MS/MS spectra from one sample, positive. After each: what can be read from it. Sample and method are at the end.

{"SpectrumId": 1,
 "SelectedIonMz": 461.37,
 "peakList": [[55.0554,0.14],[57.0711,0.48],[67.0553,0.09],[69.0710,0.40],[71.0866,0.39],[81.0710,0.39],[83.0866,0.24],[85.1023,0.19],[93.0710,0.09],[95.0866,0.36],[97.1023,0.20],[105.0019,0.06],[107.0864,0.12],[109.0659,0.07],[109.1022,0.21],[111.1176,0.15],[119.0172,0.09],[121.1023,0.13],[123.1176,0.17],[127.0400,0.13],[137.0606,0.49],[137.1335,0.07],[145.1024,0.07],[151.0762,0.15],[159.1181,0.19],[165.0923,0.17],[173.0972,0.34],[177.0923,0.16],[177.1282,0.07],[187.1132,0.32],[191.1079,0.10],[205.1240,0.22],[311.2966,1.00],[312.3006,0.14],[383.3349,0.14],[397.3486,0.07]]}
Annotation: Fragments with one fitting formula: 151.0762 C9H11O2+, 145.1024 C11H13+, 137.1335 C10H17+, 137.0606 C8H9O2+, 127.0400 C6H7O3+, 123.1176 C9H15+, 111.1176 C8H15+, 109.1022 C8H13+, 107.0864 C8H11+, 95.0866 C7H11+. Elutes at 8.5 min.

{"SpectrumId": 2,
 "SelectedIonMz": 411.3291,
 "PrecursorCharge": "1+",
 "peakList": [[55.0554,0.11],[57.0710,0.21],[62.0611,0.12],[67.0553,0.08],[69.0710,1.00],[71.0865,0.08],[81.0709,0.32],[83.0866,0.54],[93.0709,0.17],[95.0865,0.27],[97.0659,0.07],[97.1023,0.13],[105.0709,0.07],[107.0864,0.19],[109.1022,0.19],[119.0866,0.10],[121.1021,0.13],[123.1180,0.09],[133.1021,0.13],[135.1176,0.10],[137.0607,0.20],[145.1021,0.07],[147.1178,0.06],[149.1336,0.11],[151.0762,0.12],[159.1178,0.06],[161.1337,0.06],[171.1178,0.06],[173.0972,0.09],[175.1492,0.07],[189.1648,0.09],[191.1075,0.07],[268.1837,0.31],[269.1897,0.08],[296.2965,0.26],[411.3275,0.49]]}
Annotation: Fragments with one fitting formula: 171.1178 C13H15+, 161.1337 C12H17+, 159.1178 C12H15+, 151.0762 C9H11O2+, 149.1336 C11H17+, 147.1178 C11H15+, 145.1021 C11H13+, 137.0607 C8H9O2+, 135.1176 C10H15+, 133.1021 C10H13+, 119.0866 C9H11+, 109.1022 C8H13+, 107.0864 C8H11+, 105.0709 C8H9+, 95.0865 C7H11+, 93.0709 C7H9+, 71.0865 C5H11+. Elutes at 8.5 min.

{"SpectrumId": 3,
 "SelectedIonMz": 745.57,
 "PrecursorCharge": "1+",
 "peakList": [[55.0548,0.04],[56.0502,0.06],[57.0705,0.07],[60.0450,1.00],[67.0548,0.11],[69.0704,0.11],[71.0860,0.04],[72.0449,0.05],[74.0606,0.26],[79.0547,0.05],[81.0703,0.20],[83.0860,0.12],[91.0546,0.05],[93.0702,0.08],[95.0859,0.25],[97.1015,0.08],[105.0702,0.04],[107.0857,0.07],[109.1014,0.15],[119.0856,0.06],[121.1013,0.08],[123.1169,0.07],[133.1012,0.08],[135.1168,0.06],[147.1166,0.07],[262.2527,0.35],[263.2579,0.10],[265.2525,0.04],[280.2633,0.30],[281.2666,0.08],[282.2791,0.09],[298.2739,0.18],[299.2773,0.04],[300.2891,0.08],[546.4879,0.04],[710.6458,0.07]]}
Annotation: Fragments with one fitting formula: 147.1166 C11H15+, 135.1168 C10H15+, 133.1012 C10H13+, 123.1169 C9H15+, 119.0856 C9H11+, 109.1014 C8H13+, 107.0857 C8H11+, 97.1015 C7H13+, 95.0859 C7H11+, 93.0702 C7H9+, 91.0546 C7H7+, 83.0860 C6H11+, 81.0703 C6H9+, 79.0547 C6H7+, 74.0606 C3H8NO+, 69.0704 C5H9+, 67.0548 C5H7+, 60.0450 C2H6NO+, 57.0705 C4H9+, 56.0502 C3H6N+. Elutes at 8.5 min.

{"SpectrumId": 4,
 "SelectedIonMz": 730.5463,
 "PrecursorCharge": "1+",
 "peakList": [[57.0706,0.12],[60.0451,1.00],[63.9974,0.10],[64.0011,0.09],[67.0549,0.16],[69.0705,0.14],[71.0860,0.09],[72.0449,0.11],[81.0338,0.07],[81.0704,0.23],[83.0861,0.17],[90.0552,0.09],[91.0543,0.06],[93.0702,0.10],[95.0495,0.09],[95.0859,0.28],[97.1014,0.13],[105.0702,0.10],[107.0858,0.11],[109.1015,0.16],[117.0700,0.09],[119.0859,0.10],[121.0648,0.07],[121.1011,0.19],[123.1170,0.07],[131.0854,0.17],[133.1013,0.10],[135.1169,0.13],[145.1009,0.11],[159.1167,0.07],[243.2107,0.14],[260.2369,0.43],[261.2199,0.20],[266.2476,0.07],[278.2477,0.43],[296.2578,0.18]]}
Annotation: Fragments with one fitting formula: 159.1167 C12H15+, 145.1009 C11H13+, 135.1169 C10H15+, 133.1013 C10H13+, 131.0854 C10H11+, 123.1170 C9H15+, 119.0859 C9H11+, 117.0700 C9H9+, 109.1015 C8H13+, 107.0858 C8H11+, 105.0702 C8H9+, 97.1014 C7H13+, 95.0859 C7H11+, 95.0495 C6H7O+, 93.0702 C7H9+, 91.0543 C7H7+, 90.0552 C3H8NO2+, 83.0861 C6H11+, 81.0704 C6H9+, 81.0338 C5H5O+, 72.0449 C3H6NO+, 71.0860 C5H11+, 69.0705 C5H9+, 67.0549 C5H7+, 60.0451 C2H6NO+, 57.0706 C4H9+. Elutes at 8.5 min.

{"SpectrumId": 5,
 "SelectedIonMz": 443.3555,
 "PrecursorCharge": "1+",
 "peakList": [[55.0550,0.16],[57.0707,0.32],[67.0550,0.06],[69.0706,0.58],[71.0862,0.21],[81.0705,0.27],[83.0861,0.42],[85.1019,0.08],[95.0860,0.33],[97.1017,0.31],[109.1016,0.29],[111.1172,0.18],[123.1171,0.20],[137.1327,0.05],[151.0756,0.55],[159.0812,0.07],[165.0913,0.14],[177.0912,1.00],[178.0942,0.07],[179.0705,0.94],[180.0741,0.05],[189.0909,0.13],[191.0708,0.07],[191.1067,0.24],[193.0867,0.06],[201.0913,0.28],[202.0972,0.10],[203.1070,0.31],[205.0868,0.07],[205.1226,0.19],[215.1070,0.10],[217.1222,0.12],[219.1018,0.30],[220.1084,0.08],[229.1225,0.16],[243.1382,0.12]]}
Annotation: Fragments with one fitting formula: 123.1171 C9H15+, 111.1172 C8H15+, 109.1016 C8H13+, 97.1017 C7H13+, 95.0860 C7H11+, 85.1019 C6H13+, 83.0861 C6H11+, 81.0705 C6H9+, 71.0862 C5H11+, 69.0706 C5H9+, 67.0550 C5H7+, 57.0707 C4H9+, 55.0550 C4H7+. Elutes at 8.5 min.

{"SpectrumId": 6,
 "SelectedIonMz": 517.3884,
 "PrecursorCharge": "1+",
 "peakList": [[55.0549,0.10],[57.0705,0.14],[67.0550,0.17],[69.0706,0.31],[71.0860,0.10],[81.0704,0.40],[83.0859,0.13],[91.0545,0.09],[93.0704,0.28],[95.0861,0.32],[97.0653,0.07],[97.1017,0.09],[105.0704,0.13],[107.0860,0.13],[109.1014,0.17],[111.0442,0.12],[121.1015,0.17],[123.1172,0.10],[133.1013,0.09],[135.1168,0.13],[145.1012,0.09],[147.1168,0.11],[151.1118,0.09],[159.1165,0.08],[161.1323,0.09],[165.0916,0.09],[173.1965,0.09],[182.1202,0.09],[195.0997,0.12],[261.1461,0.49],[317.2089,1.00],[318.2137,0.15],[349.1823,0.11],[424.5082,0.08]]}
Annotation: Fragments with one fitting formula: 161.1323 C12H17+, 159.1165 C12H15+, 147.1168 C11H15+, 145.1012 C11H13+, 135.1168 C10H15+, 133.1013 C10H13+, 123.1172 C9H15+, 111.0442 C6H7O2+, 109.1014 C8H13+, 107.0860 C8H11+, 105.0704 C8H9+, 97.1017 C7H13+, 97.0653 C6H9O+, 95.0861 C7H11+, 93.0704 C7H9+, 91.0545 C7H7+, 83.0859 C6H11+, 81.0704 C6H9+, 71.0860 C5H11+, 69.0706 C5H9+, 67.0550 C5H7+, 57.0705 C4H9+, 55.0549 C4H7+. Elutes at 8.5 min.

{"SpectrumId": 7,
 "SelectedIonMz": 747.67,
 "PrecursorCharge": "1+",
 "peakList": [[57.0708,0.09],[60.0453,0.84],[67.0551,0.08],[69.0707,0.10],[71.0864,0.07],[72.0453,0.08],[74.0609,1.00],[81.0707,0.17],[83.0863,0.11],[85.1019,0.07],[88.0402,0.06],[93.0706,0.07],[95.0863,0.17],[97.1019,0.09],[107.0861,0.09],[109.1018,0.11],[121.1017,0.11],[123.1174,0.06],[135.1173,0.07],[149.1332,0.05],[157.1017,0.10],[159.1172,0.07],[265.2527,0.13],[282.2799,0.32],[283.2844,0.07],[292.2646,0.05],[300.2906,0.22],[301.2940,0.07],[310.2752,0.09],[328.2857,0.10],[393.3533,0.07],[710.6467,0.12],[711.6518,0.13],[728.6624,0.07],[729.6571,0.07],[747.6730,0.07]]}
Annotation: Fragments with one fitting formula: 159.1172 C12H15+, 157.1017 C12H13+, 149.1332 C11H17+, 135.1173 C10H15+, 123.1174 C9H15+, 109.1018 C8H13+, 107.0861 C8H11+, 97.1019 C7H13+, 95.0863 C7H11+, 93.0706 C7H9+, 88.0402 C3H6NO2+, 85.1019 C6H13+, 83.0863 C6H11+, 81.0707 C6H9+, 74.0609 C3H8NO+, 72.0453 C3H6NO+, 71.0864 C5H11+, 69.0707 C5H9+, 67.0551 C5H7+, 60.0453 C2H6NO+, 57.0708 C4H9+. Elutes at 8.4 min.

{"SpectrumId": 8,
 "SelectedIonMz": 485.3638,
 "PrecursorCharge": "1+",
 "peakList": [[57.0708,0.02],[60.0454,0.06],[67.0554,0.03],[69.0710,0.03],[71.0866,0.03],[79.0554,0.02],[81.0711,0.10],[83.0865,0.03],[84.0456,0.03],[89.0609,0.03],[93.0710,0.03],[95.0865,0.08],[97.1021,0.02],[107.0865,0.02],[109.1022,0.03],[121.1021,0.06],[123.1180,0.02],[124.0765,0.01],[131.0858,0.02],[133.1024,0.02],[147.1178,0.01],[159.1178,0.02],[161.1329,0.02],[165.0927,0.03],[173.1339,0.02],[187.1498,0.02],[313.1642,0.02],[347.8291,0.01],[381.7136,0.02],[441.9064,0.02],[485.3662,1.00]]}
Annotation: Fragments with one fitting formula: 161.1329 C12H17+, 159.1178 C12H15+, 147.1178 C11H15+, 131.0858 C10H11+, 124.0765 C7H10NO+, 109.1022 C8H13+, 107.0865 C8H11+, 97.1021 C7H13+, 95.0865 C7H11+, 83.0865 C6H11+. Elutes at 8.5 min.

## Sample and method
Source: Euphorbiaceae
Acquired on: Q-Exactive Plus
Preparation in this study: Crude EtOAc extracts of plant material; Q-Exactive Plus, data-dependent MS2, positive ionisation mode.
Material: plant crude extract
Setting: New Caledonia
Method: Q-Exactive Plus, ddMS2, positive mode
Extract: ethyl acetate
Title: New Caledonian Euphorbiaceae part1
MassIVE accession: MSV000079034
